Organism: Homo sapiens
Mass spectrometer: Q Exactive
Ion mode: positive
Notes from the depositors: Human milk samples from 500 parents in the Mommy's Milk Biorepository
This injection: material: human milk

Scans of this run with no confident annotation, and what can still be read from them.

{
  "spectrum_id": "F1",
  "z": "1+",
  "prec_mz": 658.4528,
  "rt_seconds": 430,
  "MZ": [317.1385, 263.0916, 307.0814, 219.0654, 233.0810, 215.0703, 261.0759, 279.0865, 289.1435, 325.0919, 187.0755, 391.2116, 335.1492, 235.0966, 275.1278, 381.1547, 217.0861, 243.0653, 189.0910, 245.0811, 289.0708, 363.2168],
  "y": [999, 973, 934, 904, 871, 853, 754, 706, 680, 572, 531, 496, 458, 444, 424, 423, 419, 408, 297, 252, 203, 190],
  "ion": ["C18H21O5+", "C14H15O5+", "C15H15O7+", "C12H11O4+", "C13H13O4+", "C13H11O3+", "C14H13O5+", "C14H15O6+", "C17H21O4+", "C15H17O8+", "C12H11O2+", "", "C18H23O6+", "C13H15O4+", "C16H19O4+", "", "C13H13O3+", "C14H11O4+", "C12H13O2+", "C14H13O4+", "C15H13O6+", ""]
}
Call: Tentative composition C35H64NO10+.

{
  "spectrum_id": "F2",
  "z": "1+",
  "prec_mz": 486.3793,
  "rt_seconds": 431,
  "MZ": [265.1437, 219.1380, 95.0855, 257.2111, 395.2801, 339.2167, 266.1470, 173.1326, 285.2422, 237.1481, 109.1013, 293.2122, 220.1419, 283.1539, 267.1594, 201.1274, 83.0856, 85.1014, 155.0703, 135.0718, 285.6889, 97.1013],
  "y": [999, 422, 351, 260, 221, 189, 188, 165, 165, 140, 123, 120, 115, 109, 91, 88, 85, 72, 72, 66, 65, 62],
  "ion": ["C15H21O4+", "C14H19O2+", "C7H11+", "C15H29O3+", "", "", "", "C13H17+", "C17H33O3+", "C14H21O3+", "C8H13+", "", "", "", "C15H23O4+", "C14H17O+", "C6H11+", "C6H13+", "C8H11O3+", "", "", "C7H13+"]
}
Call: Likely formula C27H48O6 ([M+NH4]+, ion C27H52NO6+). A better scan would help confirm this.

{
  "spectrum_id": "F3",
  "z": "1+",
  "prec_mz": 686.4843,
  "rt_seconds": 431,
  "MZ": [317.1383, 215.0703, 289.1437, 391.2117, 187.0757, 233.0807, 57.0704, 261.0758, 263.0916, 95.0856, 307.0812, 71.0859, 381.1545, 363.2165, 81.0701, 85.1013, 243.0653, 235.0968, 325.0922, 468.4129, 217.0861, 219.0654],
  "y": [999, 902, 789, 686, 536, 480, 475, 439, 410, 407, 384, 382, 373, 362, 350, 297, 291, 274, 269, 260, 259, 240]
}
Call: Small ions: 95.0856 C7H11+, 85.1013 C6H13+, 81.0701 C6H9+, 71.0859 C5H11+, 57.0704 C4H9+.

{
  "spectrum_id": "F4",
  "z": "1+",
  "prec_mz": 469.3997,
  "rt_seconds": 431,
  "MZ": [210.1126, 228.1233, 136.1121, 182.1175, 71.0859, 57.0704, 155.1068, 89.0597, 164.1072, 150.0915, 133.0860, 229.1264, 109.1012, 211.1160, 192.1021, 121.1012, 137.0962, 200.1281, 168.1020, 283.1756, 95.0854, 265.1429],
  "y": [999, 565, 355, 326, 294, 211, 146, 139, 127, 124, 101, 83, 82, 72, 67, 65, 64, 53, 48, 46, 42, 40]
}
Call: Small ions: 164.1072 C10H14NO+, 155.1068 C9H15O2+, 150.0915 C9H12NO+, 137.0962 C9H13O+, 136.1121 C9H14N+, 133.0860 C6H13O3+, 121.1012 C9H13+, 109.1012 C8H13+, 89.0597 C4H9O2+, 71.0859 C5H11+, 57.0704 C4H9+.

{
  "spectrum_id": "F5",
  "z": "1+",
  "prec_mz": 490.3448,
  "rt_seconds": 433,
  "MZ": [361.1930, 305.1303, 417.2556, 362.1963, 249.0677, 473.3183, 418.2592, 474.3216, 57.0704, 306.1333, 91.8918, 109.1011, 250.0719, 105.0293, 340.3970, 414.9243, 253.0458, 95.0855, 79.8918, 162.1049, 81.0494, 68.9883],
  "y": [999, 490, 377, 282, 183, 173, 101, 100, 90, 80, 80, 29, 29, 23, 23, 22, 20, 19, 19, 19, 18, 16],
  "ion": ["C21H30O3P+", "C17H22O3P+", "C25H38O3P+ (loss of C4H11N)", "", "C13H14O3P+", "C29H46O3P+ (loss of NH3)", "", "", "C4H9+", "", "", "", "", "", "", "", "", "", "", "", "", ""]
}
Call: Tentative composition C29H49NO3P+. A better scan would help confirm this.
Ranked candidates for C29H45O3P [M+NH4]+: bis(2,4-ditert-butylphenyl) methyl phosphite, COP(Oc1ccc(C(C)(C)C)cc1C(C)(C)C)Oc1ccc(C(C)(C)C)cc1C(C)(C)C (29%) | CC(C)(C)c1ccc(OP(C)(=O)Oc2ccc(C(C)(C)C)cc2C(C)(C)C)c(C(C)(C)C)c1 (8%) | something else (63%)

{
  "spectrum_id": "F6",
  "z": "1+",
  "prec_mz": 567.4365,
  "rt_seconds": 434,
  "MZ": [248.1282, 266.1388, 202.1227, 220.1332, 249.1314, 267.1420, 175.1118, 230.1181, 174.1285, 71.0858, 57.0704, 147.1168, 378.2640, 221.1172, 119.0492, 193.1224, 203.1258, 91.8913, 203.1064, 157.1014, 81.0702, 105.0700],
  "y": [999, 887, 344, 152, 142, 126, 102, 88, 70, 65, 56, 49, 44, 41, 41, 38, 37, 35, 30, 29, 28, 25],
  "ion": ["C14H18NO3+", "C14H20NO4+", "C13H16NO+", "C13H18NO2+", "", "", "C12H15O+", "C14H16NO2+", "C12H16N+", "C5H11+", "C4H9+", "C11H15+", "C22H36NO4+", "C13H17O3+", "C8H7O+", "", "", "", "", "", "", ""]
}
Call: Tentative composition C32H59N2O6+.

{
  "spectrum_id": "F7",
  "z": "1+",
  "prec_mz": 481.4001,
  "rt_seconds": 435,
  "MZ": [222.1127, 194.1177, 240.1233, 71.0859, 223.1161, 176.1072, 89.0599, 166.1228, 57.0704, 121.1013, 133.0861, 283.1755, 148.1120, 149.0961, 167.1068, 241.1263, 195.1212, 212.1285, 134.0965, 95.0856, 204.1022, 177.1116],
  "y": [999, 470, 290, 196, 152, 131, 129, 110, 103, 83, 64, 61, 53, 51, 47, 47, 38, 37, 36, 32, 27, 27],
  "ion": ["C12H16NO3+", "C11H16NO2+", "C12H18NO4+", "C5H11+", "", "C11H14NO+", "", "C10H16NO+", "C4H9+", "C9H13+", "", "", "C10H14N+", "C10H13O+", "C10H15O2+", "", "", "", "", "", "", ""]
}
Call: Likely formula C28H49NO4 ([M+NH4]+, ion C28H53N2O4+).

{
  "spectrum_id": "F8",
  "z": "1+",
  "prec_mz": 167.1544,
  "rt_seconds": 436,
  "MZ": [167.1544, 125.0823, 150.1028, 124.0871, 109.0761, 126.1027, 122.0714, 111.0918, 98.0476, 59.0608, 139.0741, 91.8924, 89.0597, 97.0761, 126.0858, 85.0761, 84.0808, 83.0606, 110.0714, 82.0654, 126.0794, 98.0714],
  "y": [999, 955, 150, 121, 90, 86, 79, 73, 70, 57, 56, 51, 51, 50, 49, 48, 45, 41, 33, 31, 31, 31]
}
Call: Tentative composition C10H19N2+. A better scan would help confirm this. Some main peaks are unassigned, so the spectrum may be mixed.

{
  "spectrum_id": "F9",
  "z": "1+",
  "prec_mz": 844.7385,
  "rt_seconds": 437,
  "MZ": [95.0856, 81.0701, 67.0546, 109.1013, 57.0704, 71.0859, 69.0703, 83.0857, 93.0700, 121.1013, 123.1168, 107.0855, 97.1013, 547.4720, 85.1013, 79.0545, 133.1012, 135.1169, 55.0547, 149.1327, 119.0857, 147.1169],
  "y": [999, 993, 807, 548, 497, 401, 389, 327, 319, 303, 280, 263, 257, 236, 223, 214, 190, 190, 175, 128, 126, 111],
  "ion": ["C7H11+", "C6H9+", "C5H7+", "C8H13+", "C4H9+", "C5H11+", "C5H9+", "C6H11+", "C7H9+", "C9H13+", "C9H15+", "C8H11+", "C7H13+", "C35H63O4+", "C6H13+", "C6H7+", "C10H13+", "C10H15+", "C4H7+", "C11H17+", "C9H11+", "C11H15+"]
}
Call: Likely formula C53H94O6 ([M+NH4]+, ion C53H98NO6+).

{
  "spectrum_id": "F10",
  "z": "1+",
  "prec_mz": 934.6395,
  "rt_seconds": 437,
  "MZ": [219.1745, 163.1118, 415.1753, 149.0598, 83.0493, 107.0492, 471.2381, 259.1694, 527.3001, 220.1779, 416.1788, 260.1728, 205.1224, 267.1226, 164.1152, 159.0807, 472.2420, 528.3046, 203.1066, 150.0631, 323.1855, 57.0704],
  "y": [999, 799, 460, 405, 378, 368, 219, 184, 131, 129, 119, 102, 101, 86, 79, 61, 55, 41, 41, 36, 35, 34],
  "ion": ["C15H23O+", "C11H15O+", "C23H27O7+", "C9H9O2+", "C5H7O+", "C7H7O+", "C27H35O7+", "C17H23O2+", "C31H43O7+", "", "", "", "C13H17O2+", "C14H19O5+", "", "C11H11O+", "", "", "C13H15O2+", "", "", ""]
}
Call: Tentatively CC(C)(C)c1cc(CCC(=O)OCC(CO)(COC(=O)CCc2cc(C(C)(C)C)c(O)c(C(C)(C)C)c2)COC(=O)CCc2cc(C(C)(C)C)c(O)c(C(C)(C)C)c2)cc(C(C)(C)C)c1O (C56H84O10, [M+NH4]+). Class: Benzene and substituted derivatives.
Ranked candidates for C56H84O10 [M+NH4]+: CC(C)(C)c1cc(CCC(=O)OCC(CO)(COC(=O)CCc2cc(C(C)(C)C)c(O)c(C(C)(C)C)c2)COC(=O)CCc2cc(C(C)(C)C)c(O)c(C(C)(C)C)c2)cc(C(C)(C)C)c1O (68%) | something else (32%)

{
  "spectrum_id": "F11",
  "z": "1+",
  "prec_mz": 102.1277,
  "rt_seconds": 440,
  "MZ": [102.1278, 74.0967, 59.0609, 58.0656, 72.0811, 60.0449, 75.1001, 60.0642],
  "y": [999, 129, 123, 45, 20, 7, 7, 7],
  "ion": ["C6H16N+ precursor", "C4H12N+ (loss of C2H4)", "", "C3H8N+ (loss of C3H8)", "C4H10N+ (loss of C2H6)", "", "", ""]
}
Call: [M+H]+ of C6H15N, probably Triethylamine, CCN(CC)CC. Class: Organonitrogen compounds.
Ranked candidates for C6H15N [M+H]+: Triethylamine, CCN(CC)CC (79%) | something else (21%)

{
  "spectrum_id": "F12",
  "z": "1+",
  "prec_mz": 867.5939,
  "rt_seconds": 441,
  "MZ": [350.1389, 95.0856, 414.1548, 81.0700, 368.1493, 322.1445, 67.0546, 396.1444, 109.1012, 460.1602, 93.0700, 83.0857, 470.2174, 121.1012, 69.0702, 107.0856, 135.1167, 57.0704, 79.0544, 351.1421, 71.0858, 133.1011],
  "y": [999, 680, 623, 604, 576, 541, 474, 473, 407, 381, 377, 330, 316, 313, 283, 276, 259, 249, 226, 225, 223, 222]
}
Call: Small ions: 135.1167 C10H15+, 133.1011 C10H13+, 121.1012 C9H13+, 109.1012 C8H13+, 107.0856 C8H11+, 95.0856 C7H11+, 93.0700 C7H9+, 83.0857 C6H11+, 81.0700 C6H9+, 79.0544 C6H7+, 71.0858 C5H11+, 69.0702 C5H9+, 67.0546 C5H7+, 57.0704 C4H9+.

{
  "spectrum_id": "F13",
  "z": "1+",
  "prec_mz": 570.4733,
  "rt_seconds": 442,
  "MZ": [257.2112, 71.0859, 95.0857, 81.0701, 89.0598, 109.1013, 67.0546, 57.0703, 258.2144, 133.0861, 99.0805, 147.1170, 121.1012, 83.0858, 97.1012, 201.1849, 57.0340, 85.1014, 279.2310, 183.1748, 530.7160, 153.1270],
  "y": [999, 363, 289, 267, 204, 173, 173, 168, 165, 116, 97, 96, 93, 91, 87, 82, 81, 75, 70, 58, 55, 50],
  "ion": ["C15H29O3+", "C5H11+", "C7H11+", "C6H9+", "", "C8H13+", "C5H7+", "C4H9+", "", "", "C6H11O+", "C11H15+", "C9H13+", "C6H11+", "C7H13+", "C12H25O2+", "C3H5O+", "C6H13+", "", "C12H23O+", "", "C10H17O+"]
}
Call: Tentative composition C33H64NO6+.

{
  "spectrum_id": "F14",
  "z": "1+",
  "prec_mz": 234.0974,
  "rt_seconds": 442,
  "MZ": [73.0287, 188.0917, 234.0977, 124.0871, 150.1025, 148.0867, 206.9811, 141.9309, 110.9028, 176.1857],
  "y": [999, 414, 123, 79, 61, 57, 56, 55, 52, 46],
  "ion": ["C3H5O2+", "C8H14NO4+ (loss of CH2O2)", "C9H16NO6+ precursor", "", "", "", "", "", "", ""]
}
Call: Likely formula C9H15NO6 ([M+H]+, ion C9H16NO6+). Class: Carboxylic acids and derivatives. A better scan would help confirm this.
Ranked candidates for C9H15NO6 [M+H]+: 2-[bis(2-formyloxyethyl)amino]ethyl formate, O=COCCN(CCOC=O)CCOC=O (41%) | 3-[bis(2-formyloxyethyl)amino]propanoic acid, O=COCCN(CCOC=O)CCC(=O)O (4%) | something else (55%)

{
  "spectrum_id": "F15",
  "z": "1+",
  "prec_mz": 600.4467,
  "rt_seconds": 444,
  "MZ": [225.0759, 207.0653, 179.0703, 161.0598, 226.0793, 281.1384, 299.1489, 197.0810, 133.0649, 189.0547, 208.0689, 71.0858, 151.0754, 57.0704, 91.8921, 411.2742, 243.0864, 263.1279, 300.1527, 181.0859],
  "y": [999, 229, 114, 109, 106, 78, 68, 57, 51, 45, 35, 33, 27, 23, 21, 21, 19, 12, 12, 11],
  "ion": ["C11H13O5+", "C11H11O4+", "C10H11O3+", "C10H9O2+", "", "C15H21O5+", "C15H23O6+", "C10H13O4+", "C9H9O+", "C11H9O3+", "", "", "", "", "", "", "", "", "", ""]
}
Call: Likely formula C33H58O8 ([M+NH4]+, ion C33H62NO8+). Class: Carboxylic acids and derivatives.
